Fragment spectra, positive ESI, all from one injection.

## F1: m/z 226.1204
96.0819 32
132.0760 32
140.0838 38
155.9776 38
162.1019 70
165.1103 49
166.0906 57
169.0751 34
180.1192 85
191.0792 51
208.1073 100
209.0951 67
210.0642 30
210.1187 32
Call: Formula: undetermined. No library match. RT 2.0 min.

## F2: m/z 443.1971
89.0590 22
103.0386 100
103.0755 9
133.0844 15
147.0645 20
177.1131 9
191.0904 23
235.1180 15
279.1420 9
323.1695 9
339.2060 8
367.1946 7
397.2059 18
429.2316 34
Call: Small ions: 103.0755 C5H11O2+, 103.0386 C4H7O3+, 89.0590 C4H9O2+. Commonly read as 89.0590 (polyethylene glycol unit), though other structures fit. Formula: undetermined. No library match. RT 2.7 min.

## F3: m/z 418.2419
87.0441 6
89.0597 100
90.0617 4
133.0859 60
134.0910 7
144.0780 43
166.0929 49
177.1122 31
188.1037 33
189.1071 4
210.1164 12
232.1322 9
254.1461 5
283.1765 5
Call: Small ions: 89.0597 C4H9O2+, 87.0441 C4H7O2+. Commonly read as 89.0597 (polyethylene glycol unit), though other structures fit. Formula: undetermined. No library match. RT 3.3 min.

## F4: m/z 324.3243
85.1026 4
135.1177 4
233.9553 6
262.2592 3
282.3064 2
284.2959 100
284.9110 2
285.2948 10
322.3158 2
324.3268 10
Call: Ion formula probably C21H42NO+. A better scan would help confirm this. Confidence 0.85. RT 8.4 min.
Fragment ions: 324.3268 precursor; 284.2959 C18H38NO+

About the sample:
Organism or sample type: Homo sapiens
MS platform: maXis impact HD
Study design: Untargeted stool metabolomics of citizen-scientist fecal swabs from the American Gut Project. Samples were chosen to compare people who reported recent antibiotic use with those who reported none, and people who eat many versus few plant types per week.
Extract: 90% ethanol-water
Method: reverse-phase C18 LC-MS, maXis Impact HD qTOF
Material: stool (fecal swab)
Project: American Gut Phase 1 - Metabolomics
Repository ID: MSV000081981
